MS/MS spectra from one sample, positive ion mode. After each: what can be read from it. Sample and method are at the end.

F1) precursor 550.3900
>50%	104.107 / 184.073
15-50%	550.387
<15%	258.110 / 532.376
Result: Probably LPC 20:1, C28H56NO7P, as [M+H]+. Estimated probability 0.88. RT 1573 s.
Assigned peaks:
- m/z 104.107 C5H14NO+
- m/z 184.073 C5H15NO4P+
- m/z 532.376 C28H55NO6P+ (loss of H2O)
- m/z 550.387 precursor

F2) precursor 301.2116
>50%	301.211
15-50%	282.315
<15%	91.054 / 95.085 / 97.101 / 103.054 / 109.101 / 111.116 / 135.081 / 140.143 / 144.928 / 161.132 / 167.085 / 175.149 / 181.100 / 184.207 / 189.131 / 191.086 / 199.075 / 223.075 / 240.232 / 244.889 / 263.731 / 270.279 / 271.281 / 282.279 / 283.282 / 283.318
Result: By mass alone: 161.132 C12H17+, 140.143 C9H18N+, 111.116 C8H15+, 97.101 C7H13+, 95.085 C7H11+, 91.054 C7H7+. RT 1574 s.

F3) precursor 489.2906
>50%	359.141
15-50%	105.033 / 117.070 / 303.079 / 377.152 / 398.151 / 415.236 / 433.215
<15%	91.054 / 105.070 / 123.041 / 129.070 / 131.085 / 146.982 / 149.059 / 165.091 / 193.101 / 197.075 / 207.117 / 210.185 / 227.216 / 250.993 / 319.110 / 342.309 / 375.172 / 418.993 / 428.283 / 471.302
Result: By mass alone: 131.085 C10H11+, 129.070 C10H9+, 117.070 C9H9+, 105.070 C8H9+, 91.054 C7H7+. RT 1580 s.

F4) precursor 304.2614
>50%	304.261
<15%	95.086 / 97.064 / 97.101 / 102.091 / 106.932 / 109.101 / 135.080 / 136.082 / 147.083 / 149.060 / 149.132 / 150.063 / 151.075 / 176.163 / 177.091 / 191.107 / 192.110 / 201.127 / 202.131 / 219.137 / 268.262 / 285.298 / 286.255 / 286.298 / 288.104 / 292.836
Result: By mass alone: 109.101 C8H13+, 97.101 C7H13+, 95.086 C7H11+. RT 1594 s.

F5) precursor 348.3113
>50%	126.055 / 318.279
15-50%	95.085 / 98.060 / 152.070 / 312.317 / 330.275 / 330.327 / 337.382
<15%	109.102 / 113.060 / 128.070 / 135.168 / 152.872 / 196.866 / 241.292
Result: By mass alone: 109.102 C8H13+, 95.085 C7H11+. RT 1596 s.

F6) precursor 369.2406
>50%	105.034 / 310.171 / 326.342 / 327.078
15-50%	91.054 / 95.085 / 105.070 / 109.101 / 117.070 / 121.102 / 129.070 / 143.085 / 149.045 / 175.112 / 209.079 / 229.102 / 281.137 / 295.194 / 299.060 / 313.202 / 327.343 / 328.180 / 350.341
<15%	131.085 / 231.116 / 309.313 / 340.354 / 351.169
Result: By mass alone: 143.085 C11H11+, 131.085 C10H11+, 129.070 C10H9+, 121.102 C9H13+, 117.070 C9H9+, 109.101 C8H13+, 105.070 C8H9+, 95.085 C7H11+, 91.054 C7H7+. RT 1604 s.

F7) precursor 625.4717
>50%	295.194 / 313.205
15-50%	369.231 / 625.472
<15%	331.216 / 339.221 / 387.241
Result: Tentative formulas, best first: C33H71O6P2+ 0.66. Top candidate: [M+H]+ of C33H70O6P2. Assuming C33H71O6P2+: fragments: 369.231 C17H39O4P2+, 331.216 C14H37O4P2+, 313.205 C14H35O3P2+. RT 1604 s.

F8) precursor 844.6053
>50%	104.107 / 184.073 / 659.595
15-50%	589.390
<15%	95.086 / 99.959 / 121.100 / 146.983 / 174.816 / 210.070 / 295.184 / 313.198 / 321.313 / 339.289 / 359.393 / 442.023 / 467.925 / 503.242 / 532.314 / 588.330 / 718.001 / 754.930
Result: A weak lead: PS 40:2, C46H86NO10P, [M+H]+. This scan alone may not settle the call. Estimated probability 0.68. RT 1605 s.
Assigned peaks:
- m/z 95.086 C7H11+
- m/z 104.107 C5H14NO+
- m/z 121.100 C9H13+
- m/z 184.073 C5H15NO4P+
- m/z 339.289 C21H39O3+
- m/z 503.242 C24H40O9P+
- m/z 588.330 C29H51NO9P+
- m/z 589.390 C31H58O8P+
- m/z 659.595 C43H79O4+ (loss of C3H8NO6P)

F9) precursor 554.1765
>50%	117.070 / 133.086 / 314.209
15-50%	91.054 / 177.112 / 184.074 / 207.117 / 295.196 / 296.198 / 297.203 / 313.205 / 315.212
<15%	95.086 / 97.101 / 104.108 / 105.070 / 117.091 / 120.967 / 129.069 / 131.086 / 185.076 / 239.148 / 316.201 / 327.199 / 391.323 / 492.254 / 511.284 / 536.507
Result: By mass alone: 131.086 C10H11+, 129.069 C10H9+, 117.070 C9H9+, 105.070 C8H9+, 104.108 C5H14NO+, 97.101 C7H13+, 95.086 C7H11+, 91.054 C7H7+. RT 1611 s.

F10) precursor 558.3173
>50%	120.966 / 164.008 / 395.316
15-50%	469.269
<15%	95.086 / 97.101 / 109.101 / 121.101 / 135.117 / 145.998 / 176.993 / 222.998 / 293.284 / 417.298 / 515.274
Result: Composition C26H50NNaO8P+; not identified further. Likely class: Glycerophospholipids. Estimated probability 1.00. RT 1613 s.
Assigned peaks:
- m/z 95.086 C7H11+
- m/z 164.008 C2H8NNaO4P+
- m/z 176.993 C3H7NaO5P+
- m/z 222.998 C4H9NaO7P+
- m/z 395.316 C24H43O4+ (loss of C2H7NNaO4P)
- m/z 417.298 C24H42NaO4+ (loss of C2H8NO4P)

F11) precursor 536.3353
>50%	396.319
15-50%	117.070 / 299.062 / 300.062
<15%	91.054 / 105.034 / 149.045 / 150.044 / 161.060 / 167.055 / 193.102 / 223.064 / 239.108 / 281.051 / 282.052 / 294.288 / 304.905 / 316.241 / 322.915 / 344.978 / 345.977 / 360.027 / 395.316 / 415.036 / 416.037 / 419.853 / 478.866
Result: Tentative composition C26H51NO8P+. This scan alone may not settle the call. RT 1614 s.

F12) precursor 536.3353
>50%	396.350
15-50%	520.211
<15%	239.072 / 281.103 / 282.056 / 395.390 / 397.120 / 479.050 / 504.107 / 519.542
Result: Tentative composition C26H51NO8P+. This scan alone may not settle the call. Estimated probability 0.77. RT 1615 s.
Assigned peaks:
- m/z 239.072 C15H11O3+

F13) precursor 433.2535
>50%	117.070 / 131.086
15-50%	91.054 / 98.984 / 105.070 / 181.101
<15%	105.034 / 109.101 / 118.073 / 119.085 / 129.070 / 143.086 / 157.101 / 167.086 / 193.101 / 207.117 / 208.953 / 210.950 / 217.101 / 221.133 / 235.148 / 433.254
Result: Tentative formulas, best first: C20H37N2O8+ 0.21. By mass alone: 157.101 C12H13+, 143.086 C11H11+, 131.086 C10H11+, 117.070 C9H9+, 105.070 C8H9+, 91.054 C7H7+. RT 1620 s.

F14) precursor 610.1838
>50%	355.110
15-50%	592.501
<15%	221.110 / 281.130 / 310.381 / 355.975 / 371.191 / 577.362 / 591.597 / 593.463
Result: Likely siloxane background ion. This scan alone may not settle the call. Estimated probability 0.93. RT 1626 s.

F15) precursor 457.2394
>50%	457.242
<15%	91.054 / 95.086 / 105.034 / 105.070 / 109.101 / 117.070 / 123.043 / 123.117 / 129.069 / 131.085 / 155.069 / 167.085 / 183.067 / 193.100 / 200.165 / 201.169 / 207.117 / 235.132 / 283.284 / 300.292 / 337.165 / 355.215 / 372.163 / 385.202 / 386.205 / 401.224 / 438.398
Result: By mass alone: 131.085 C10H11+, 129.069 C10H9+, 123.117 C9H15+, 117.070 C9H9+, 109.101 C8H13+, 105.070 C8H9+, 95.086 C7H11+, 91.054 C7H7+. RT 1626 s.

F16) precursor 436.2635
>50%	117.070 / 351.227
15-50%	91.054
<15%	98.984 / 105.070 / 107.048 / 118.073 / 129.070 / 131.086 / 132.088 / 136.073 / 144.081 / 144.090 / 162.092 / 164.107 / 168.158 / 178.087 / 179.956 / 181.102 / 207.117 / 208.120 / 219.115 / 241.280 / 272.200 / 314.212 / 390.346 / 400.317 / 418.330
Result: By mass alone: 131.086 C10H11+, 117.070 C9H9+, 105.070 C8H9+, 91.054 C7H7+. RT 1628 s.

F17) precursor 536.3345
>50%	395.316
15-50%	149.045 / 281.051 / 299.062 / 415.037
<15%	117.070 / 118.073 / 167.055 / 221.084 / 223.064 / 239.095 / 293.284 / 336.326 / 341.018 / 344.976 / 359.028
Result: Neutral losses: C2H8NO4P to 395.316. By mass alone: 117.070 C9H9+. RT 1630 s.

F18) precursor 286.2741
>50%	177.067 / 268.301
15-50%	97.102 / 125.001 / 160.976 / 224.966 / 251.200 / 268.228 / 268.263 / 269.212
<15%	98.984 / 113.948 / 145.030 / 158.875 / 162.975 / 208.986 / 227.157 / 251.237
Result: Likely formula C17H35NO2 ([M+H]+, ion C17H36NO2+). RT 1639 s.

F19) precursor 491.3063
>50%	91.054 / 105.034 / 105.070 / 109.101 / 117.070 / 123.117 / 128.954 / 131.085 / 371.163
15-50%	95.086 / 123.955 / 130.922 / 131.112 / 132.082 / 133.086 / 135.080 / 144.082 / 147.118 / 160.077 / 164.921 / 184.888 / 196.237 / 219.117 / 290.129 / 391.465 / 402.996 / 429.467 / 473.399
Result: By mass alone: 147.118 C11H15+, 144.082 C10H10N+, 131.085 C10H11+, 123.117 C9H15+, 117.070 C9H9+, 109.101 C8H13+, 105.070 C8H9+, 95.086 C7H11+, 91.054 C7H7+. RT 1643 s.

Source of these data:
Organism: Homo sapiens
Acquired on: LTQ Orbitrap Velos
Preparation in this study: MPLEx chloroform/methanol extraction of cells; lipid (organic) phase dried and analysed by reversed-phase LC-MS/MS on LTQ Orbitrap Velos, positive mode, HSS T3 column.
This injection: extract: MPLEx chloroform/methanol, lipid phase; method: lipidomics, positive mode, LC-MS/MS, LTQ Orbitrap Velos; material: primary human airway epithelial cells; treatment: icMERS-CoV infection; time: 36 h
Study: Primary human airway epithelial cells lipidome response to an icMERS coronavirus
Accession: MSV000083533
